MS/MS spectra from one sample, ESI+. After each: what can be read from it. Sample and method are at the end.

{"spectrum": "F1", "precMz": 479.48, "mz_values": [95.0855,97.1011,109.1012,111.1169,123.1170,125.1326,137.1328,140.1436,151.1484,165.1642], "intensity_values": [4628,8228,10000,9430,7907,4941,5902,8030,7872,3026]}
Low-mass fragments fit 165.1642 C12H21+, 151.1484 C11H19+, 140.1436 C9H18N+, 137.1328 C10H17+, 125.1326 C9H17+, 123.1170 C9H15+, 111.1169 C8H15+, 109.1012 C8H13+, 97.1011 C7H13+, 95.0855 C7H11+. No formula scored well. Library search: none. Eluted at 47.1 min.

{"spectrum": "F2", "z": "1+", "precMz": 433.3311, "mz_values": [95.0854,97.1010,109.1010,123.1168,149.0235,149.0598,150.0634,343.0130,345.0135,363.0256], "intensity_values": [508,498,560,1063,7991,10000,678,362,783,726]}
Low-mass fragments fit 123.1168 C9H15+, 109.1010 C8H13+, 95.0854 C7H11+. No formula scored well. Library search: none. Eluted at 49.5 min.

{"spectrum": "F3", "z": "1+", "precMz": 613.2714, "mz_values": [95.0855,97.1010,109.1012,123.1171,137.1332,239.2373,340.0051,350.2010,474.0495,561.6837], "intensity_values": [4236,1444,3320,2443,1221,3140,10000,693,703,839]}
Low-mass fragments fit 137.1332 C10H17+, 123.1171 C9H15+, 109.1012 C8H13+, 97.1010 C7H13+, 95.0855 C7H11+. No formula scored well. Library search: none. Eluted at 47.2 min.

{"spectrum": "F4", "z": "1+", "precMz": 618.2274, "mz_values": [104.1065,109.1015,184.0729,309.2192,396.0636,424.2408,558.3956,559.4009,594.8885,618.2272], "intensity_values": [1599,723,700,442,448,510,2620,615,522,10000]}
Low-mass fragments fit 109.1015 C8H13+, 104.1065 C5H14NO+. No formula scored well. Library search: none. Eluted at 48.7 min.

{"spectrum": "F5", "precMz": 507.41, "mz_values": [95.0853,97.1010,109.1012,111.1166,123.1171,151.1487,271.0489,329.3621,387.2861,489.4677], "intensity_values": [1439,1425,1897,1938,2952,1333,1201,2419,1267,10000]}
Low-mass fragments fit 151.1487 C11H19+, 123.1171 C9H15+, 111.1166 C8H15+, 109.1012 C8H13+, 97.1010 C7H13+, 95.0853 C7H11+. No formula scored well. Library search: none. Eluted at 45.8 min.

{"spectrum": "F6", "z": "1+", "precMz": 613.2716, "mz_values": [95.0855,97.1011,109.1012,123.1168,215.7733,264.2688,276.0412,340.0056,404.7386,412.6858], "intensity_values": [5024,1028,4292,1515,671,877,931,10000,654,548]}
Low-mass fragments fit 123.1168 C9H15+, 109.1012 C8H13+, 97.1011 C7H13+, 95.0855 C7H11+. No formula scored well. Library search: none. Eluted at 46.2 min.

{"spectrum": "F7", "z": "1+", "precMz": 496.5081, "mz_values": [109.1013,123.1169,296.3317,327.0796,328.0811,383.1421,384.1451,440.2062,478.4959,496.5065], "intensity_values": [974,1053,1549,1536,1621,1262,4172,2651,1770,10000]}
Low-mass fragments fit 123.1169 C9H15+, 109.1013 C8H13+. No formula scored well. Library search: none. Eluted at 49.7 min.

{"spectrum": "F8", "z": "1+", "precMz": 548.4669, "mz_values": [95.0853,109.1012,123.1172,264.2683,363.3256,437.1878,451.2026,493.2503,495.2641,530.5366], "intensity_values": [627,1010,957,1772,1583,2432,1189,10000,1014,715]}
Low-mass fragments fit 123.1172 C9H15+, 109.1012 C8H13+, 95.0853 C7H11+. No formula scored well. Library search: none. Eluted at 49.5 min.

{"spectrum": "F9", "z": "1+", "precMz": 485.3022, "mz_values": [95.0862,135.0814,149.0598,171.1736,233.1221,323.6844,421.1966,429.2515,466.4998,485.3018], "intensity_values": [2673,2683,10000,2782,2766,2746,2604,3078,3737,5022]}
Low-mass fragments fit 135.0814 C9H11O+, 95.0862 C7H11+. No formula scored well. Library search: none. Eluted at 46.0 min.

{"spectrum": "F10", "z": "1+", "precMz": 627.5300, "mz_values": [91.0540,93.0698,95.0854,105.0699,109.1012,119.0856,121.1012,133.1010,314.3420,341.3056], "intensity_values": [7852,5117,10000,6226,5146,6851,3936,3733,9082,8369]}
Low-mass fragments fit 133.1010 C10H13+, 121.1012 C9H13+, 119.0856 C9H11+, 109.1012 C8H13+, 105.0699 C8H9+, 95.0854 C7H11+, 93.0698 C7H9+, 91.0540 C7H7+. No formula scored well. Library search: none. Eluted at 47.1 min.

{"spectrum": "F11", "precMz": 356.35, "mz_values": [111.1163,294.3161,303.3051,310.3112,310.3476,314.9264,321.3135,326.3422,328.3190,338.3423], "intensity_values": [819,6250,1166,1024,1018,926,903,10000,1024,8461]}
Low-mass fragments fit 111.1163 C8H15+. No formula scored well. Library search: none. Eluted at 45.7 min.

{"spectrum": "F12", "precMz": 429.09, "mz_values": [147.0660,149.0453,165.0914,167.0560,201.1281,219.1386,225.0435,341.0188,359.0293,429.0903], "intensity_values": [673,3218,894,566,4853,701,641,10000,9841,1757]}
Reads as siloxane background ion. Eluted at 49.4 min.

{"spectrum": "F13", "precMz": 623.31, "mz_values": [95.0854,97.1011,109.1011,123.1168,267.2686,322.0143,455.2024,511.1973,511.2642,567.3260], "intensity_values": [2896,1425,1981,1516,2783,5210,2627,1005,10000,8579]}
Low-mass fragments fit 123.1168 C9H15+, 109.1011 C8H13+, 97.1011 C7H13+, 95.0854 C7H11+. No formula scored well. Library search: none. Eluted at 45.9 min.

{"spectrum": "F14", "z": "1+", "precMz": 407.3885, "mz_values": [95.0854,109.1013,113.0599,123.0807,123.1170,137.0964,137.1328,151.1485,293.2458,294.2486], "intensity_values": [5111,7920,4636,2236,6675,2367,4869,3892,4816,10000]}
Low-mass fragments fit 151.1485 C11H19+, 137.1328 C10H17+, 137.0964 C9H13O+, 123.1170 C9H15+, 123.0807 C8H11O+, 113.0599 C6H9O2+, 109.1013 C8H13+, 95.0854 C7H11+. No formula scored well. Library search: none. Eluted at 48.8 min.

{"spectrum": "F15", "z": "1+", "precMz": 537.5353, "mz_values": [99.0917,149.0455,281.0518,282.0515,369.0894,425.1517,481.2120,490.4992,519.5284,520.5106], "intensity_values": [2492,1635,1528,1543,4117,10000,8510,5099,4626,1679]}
Low-mass fragments fit 99.0917 C5H11N2+. No formula scored well. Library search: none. Eluted at 48.6 min.

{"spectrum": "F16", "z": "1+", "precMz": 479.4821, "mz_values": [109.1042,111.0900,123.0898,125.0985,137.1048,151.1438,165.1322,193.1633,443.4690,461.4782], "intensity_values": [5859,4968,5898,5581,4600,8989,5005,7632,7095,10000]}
No formula scored well. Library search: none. Eluted at 48.3 min.

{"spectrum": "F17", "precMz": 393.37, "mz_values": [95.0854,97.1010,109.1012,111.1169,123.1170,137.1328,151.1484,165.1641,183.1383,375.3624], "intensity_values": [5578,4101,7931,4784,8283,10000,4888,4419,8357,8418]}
Low-mass fragments fit 165.1641 C12H21+, 151.1484 C11H19+, 137.1328 C10H17+, 123.1170 C9H15+, 111.1169 C8H15+, 109.1012 C8H13+, 97.1010 C7H13+, 95.0854 C7H11+. No formula scored well. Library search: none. Eluted at 45.6 min.

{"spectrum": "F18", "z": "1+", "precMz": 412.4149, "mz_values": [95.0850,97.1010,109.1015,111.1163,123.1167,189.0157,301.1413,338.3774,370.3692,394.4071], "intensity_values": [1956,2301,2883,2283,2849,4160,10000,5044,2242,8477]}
Low-mass fragments fit 123.1167 C9H15+, 111.1163 C8H15+, 109.1015 C8H13+, 97.1010 C7H13+, 95.0850 C7H11+. No formula scored well. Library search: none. Eluted at 46.0 min.

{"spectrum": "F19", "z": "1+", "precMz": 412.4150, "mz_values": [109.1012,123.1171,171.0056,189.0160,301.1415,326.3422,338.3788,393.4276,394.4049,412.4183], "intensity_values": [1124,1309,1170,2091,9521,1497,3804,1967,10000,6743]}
Low-mass fragments fit 123.1171 C9H15+, 109.1012 C8H13+. No formula scored well. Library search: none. Eluted at 46.9 min.

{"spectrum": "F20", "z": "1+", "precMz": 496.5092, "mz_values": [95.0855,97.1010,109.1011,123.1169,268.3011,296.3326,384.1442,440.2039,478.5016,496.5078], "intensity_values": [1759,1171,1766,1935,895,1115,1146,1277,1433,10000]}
Low-mass fragments fit 123.1169 C9H15+, 109.1011 C8H13+, 97.1010 C7H13+, 95.0855 C7H11+. No formula scored well. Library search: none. Eluted at 48.5 min.

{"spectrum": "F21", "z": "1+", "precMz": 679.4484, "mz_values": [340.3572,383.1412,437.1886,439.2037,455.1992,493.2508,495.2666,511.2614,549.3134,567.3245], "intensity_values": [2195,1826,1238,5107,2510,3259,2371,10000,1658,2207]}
No formula scored well. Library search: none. Eluted at 48.9 min.

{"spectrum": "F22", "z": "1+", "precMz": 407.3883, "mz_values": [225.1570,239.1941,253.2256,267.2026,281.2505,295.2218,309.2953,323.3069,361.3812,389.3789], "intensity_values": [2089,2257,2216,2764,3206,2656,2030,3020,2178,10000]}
No formula scored well. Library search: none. Eluted at 47.8 min.

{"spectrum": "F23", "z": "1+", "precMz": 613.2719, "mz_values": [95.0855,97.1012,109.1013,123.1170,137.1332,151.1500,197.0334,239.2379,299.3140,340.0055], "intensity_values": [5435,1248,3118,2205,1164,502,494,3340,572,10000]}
Low-mass fragments fit 137.1332 C10H17+, 123.1170 C9H15+, 109.1013 C8H13+, 97.1012 C7H13+, 95.0855 C7H11+. No formula scored well. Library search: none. Eluted at 48.2 min.

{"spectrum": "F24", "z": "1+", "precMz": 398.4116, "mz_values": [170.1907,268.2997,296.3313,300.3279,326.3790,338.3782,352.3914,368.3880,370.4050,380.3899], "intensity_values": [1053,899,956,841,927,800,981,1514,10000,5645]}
Low-mass fragments fit 170.1907 C11H24N+. No formula scored well. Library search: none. Eluted at 49.1 min.

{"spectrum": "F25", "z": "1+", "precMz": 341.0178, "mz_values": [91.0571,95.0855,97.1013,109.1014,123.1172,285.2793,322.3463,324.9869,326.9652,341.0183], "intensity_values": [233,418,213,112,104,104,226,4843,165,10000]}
Low-mass fragments fit 95.0855 C7H11+. No formula scored well. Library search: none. Eluted at 50.1 min.

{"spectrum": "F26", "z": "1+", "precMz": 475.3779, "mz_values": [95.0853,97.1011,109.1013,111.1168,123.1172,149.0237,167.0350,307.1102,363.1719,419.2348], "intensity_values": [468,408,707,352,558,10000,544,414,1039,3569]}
Low-mass fragments fit 123.1172 C9H15+, 109.1013 C8H13+. No formula scored well. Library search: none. Eluted at 49.6 min.

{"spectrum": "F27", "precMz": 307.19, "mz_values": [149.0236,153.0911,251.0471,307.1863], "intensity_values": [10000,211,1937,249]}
No formula scored well. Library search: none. Eluted at 46.0 min.

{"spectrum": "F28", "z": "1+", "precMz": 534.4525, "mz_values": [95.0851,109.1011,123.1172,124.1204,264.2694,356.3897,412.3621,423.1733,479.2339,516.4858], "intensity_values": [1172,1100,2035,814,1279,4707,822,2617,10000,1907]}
Low-mass fragments fit 123.1172 C9H15+, 109.1011 C8H13+, 95.0851 C7H11+. No formula scored well. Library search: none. Eluted at 49.5 min.

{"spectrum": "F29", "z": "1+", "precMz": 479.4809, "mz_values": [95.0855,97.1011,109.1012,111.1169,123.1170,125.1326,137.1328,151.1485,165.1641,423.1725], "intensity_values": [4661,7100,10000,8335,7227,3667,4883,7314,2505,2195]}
Low-mass fragments fit 165.1641 C12H21+, 151.1485 C11H19+, 137.1328 C10H17+, 125.1326 C9H17+, 123.1170 C9H15+, 111.1169 C8H15+, 109.1012 C8H13+, 97.1011 C7H13+, 95.0855 C7H11+. No formula scored well. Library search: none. Eluted at 49.6 min.

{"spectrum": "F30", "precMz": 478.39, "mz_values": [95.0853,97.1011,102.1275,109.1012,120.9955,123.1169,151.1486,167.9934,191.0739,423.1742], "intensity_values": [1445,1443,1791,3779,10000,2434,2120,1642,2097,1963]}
Low-mass fragments fit 151.1486 C11H19+, 123.1169 C9H15+, 109.1012 C8H13+, 102.1275 C6H16N+, 97.1011 C7H13+, 95.0853 C7H11+. No formula scored well. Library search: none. Eluted at 47.4 min.

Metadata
Species: Homo sapiens
Instrument: LTQ Orbitrap Velos
This injection: material: primary human microvascular endothelial cells; method: lipidomics, positive mode, HSS T3 column, LTQ Orbitrap Velos; treatment: mock infection; time: 36 h; extract: MPLEx chloroform phase (lipids)
Dataset: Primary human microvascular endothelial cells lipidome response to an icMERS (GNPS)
